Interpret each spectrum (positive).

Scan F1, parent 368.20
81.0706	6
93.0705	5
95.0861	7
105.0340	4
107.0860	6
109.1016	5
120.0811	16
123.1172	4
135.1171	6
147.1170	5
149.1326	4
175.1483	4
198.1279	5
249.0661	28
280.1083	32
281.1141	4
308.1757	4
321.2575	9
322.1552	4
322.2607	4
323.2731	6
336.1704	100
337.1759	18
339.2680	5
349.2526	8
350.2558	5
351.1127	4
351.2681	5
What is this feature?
Low-mass fragments fit 135.1171 C10H15+, 120.0811 C8H10N+, 107.0860 C8H11+, 95.0861 C7H11+, 93.0705 C7H9+. Commonly read as 120.0811 (phenylalanine immonium), though other structures fit. No formula scored well. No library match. Retention time: 2567 s.

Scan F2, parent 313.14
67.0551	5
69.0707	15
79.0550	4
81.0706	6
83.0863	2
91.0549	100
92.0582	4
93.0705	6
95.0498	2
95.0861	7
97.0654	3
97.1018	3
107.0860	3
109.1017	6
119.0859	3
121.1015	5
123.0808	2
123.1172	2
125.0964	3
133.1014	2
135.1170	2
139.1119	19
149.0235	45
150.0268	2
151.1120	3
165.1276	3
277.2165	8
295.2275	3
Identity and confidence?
Low-mass fragments fit 139.1119 C9H15O+, 109.1017 C8H13+, 95.0861 C7H11+, 93.0705 C7H9+, 91.0549 C7H7+. Commonly read as 91.0549 (benzyl or tropylium), though other structures fit. No formula scored well. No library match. Retention time: 2568 s.

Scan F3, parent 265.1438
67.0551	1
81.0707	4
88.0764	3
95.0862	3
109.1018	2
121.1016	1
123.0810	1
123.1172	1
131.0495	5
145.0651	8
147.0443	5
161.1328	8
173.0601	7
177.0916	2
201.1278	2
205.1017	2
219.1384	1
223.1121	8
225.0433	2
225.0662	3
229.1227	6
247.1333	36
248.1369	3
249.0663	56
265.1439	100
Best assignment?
Low-mass fragments fit 161.1328 C12H17+, 95.0862 C7H11+. No formula scored well. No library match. Retention time: 2568 s.

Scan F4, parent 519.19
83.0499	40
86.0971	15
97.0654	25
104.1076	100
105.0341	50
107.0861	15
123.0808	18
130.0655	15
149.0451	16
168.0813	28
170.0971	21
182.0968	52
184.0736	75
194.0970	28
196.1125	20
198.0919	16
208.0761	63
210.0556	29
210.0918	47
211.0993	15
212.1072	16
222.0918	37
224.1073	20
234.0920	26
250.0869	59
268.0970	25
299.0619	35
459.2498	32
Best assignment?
Low-mass fragments fit 170.0971 C12H12N+, 168.0813 C12H10N+, 149.0451 C5H9O5+, 130.0655 C9H8N+, 123.0808 C8H11O+, 107.0861 C8H11+, 104.1076 C5H14NO+, 97.0654 C6H9O+. Commonly read as 130.0655 (indole methylene), 104.1076 (choline), though other structures fit. No formula scored well. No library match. Retention time: 2568 s.

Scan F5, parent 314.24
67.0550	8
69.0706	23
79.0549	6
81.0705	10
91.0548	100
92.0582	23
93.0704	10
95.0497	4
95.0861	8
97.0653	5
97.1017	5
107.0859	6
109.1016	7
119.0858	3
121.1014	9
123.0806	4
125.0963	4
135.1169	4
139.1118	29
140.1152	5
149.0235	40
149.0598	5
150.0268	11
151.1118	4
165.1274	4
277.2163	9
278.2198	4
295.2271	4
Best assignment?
Low-mass fragments fit 109.1016 C8H13+, 107.0859 C8H11+, 97.1017 C7H13+, 95.0861 C7H11+, 93.0704 C7H9+, 91.0548 C7H7+. Commonly read as 91.0548 (benzyl or tropylium), though other structures fit. No formula scored well. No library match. Retention time: 2568 s.

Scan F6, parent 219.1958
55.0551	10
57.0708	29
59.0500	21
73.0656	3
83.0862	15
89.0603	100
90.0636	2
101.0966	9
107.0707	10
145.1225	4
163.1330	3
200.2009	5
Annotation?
Low-mass fragments fit 107.0707 C4H11O3+, 101.0966 C6H13O+, 89.0603 C4H9O2+. Commonly read as 89.0603 (polyethylene glycol unit), though other structures fit. No formula scored well. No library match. Retention time: 2569 s.

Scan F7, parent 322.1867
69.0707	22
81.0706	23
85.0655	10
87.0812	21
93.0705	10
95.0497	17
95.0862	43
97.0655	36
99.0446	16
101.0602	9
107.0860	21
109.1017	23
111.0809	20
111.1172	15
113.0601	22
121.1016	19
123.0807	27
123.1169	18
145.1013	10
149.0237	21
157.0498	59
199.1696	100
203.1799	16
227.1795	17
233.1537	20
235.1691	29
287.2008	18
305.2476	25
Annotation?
Low-mass fragments fit 123.1169 C9H15+, 121.1016 C9H13+, 113.0601 C6H9O2+, 111.1172 C8H15+, 111.0809 C7H11O+, 109.1017 C8H13+, 107.0860 C8H11+, 101.0602 C5H9O2+, 99.0446 C5H7O2+, 97.0655 C6H9O+, 95.0497 C6H7O+, 93.0705 C7H9+, 85.0655 C5H9O+. No formula scored well. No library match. Retention time: 2570 s.

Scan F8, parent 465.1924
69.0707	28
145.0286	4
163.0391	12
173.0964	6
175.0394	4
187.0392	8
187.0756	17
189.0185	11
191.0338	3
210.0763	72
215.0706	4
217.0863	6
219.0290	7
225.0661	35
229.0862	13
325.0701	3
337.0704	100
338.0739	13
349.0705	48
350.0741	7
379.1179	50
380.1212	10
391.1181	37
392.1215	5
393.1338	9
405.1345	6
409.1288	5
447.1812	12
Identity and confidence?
No formula scored well. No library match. Retention time: 2571 s.

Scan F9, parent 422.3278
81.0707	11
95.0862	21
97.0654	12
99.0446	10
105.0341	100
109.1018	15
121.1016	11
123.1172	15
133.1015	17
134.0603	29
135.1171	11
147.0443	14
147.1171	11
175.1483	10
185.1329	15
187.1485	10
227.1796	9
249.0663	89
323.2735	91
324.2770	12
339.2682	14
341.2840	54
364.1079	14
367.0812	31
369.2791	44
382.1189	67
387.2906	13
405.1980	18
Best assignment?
Low-mass fragments fit 147.1171 C11H15+, 135.1171 C10H15+, 133.1015 C10H13+, 123.1172 C9H15+, 121.1016 C9H13+, 109.1018 C8H13+, 99.0446 C5H7O2+, 97.0654 C6H9O+, 95.0862 C7H11+. No formula scored well. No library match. Retention time: 2572 s.

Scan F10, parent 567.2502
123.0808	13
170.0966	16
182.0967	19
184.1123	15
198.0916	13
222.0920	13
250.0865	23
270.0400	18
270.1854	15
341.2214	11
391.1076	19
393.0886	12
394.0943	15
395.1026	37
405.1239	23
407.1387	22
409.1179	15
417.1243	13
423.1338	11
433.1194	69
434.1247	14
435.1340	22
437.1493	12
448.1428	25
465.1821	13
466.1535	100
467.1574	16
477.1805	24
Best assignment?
Low-mass fragments fit 170.0966 C12H12N+, 123.0808 C8H11O+. No formula scored well. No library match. Retention time: 2572 s.

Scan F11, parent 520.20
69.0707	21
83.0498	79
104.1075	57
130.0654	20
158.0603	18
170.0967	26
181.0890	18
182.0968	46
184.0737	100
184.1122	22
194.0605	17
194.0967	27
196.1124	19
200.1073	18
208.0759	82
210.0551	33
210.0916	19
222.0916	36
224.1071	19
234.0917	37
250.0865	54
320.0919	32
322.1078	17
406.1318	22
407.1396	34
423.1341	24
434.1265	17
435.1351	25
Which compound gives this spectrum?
Low-mass fragments fit 170.0967 C12H12N+, 130.0654 C9H8N+, 104.1075 C5H14NO+. Commonly read as 130.0654 (indole methylene), 104.1075 (choline), though other structures fit. No formula scored well. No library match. Retention time: 2574 s.

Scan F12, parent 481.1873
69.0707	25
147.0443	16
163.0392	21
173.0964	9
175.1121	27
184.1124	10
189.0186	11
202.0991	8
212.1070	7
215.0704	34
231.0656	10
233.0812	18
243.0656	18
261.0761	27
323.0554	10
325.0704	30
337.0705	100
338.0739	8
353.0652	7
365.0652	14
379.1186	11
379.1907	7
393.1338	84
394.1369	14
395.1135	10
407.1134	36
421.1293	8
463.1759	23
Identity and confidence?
Likely metal adduct ion. Retention time: 2575 s.

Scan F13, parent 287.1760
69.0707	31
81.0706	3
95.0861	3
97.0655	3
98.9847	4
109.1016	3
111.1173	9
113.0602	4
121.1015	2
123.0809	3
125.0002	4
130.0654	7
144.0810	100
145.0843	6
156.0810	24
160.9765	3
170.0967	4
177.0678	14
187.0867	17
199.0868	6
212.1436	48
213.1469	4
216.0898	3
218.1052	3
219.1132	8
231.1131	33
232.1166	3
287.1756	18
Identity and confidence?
Low-mass fragments fit 156.0810 C11H10N+, 144.0810 C10H10N+, 130.0654 C9H8N+, 111.1173 C8H15+. No formula scored well. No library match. Retention time: 2576 s.

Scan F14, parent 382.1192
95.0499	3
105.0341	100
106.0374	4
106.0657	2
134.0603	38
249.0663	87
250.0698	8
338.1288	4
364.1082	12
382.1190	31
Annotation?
No formula scored well. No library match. Retention time: 2577 s.

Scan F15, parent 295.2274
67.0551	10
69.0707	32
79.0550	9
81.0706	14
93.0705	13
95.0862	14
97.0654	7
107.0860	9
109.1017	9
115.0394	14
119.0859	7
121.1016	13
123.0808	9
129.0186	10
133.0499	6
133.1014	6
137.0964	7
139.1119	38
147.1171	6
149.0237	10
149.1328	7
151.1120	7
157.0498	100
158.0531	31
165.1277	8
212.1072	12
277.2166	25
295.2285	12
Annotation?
Low-mass fragments fit 165.1277 C11H17O+, 151.1120 C10H15O+, 149.1328 C11H17+, 147.1171 C11H15+, 139.1119 C9H15O+, 137.0964 C9H13O+, 133.1014 C10H13+, 123.0808 C8H11O+, 121.1016 C9H13+, 119.0859 C9H11+, 115.0394 C5H7O3+, 109.1017 C8H13+, 107.0860 C8H11+, 97.0654 C6H9O+, 95.0862 C7H11+, 93.0705 C7H9+. No formula scored well. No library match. Retention time: 2577 s.

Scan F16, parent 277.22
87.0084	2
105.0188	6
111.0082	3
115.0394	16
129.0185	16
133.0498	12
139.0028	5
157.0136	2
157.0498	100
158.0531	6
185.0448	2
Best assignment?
No formula scored well. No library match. Retention time: 2578 s.

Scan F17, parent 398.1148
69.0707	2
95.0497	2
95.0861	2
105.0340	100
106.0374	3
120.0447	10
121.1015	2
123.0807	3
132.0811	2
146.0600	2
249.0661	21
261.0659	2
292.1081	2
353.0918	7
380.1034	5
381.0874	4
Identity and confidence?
No formula scored well. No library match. Retention time: 2579 s.

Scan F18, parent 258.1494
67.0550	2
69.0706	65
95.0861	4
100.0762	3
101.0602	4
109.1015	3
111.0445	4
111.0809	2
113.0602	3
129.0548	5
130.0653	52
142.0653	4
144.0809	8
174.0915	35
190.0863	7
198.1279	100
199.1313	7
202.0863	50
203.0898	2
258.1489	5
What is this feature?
Low-mass fragments fit 144.0809 C10H10N+, 130.0653 C9H8N+. Commonly read as 130.0653 (indole methylene), though other structures fit. No formula scored well. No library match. Retention time: 2579 s.

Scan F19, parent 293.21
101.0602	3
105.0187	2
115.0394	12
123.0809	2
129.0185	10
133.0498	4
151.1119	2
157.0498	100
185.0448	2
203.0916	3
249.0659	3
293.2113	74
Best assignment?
Low-mass fragments fit 115.0394 C5H7O3+. No formula scored well. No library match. Retention time: 2579 s.

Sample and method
Sample origin: Aspergillus terreus
MS platform: Q Exactive
Study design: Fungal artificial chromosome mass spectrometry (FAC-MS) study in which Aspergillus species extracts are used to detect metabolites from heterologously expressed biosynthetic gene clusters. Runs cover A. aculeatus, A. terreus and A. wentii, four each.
Study: FAC-MS A terreus
MassIVE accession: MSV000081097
